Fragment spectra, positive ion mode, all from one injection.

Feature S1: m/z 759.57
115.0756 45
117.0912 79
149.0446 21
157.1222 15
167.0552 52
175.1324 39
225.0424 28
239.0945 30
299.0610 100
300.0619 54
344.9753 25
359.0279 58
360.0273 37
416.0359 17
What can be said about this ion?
Reads as siloxane background ion. Estimated probability 0.95. It comes off at 564 s.

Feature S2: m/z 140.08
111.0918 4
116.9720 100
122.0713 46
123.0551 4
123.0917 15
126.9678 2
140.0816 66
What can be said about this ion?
Fragments with one fitting formula: 122.0713 C6H8N3+. It comes off at 565 s.

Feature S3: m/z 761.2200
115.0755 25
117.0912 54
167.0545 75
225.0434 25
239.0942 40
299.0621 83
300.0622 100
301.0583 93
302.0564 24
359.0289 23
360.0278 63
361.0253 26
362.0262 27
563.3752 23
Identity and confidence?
Fragments with one fitting formula: 117.0912 C6H13O2+, 115.0755 C6H11O2+. It comes off at 564 s.

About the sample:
The study covers: Homo sapiens, Felis catus
Acquired on: qExactive
Method: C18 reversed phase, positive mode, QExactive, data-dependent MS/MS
Extract: 70% methanol swab extract
Dataset: Fermentation Festival Samples GNPS
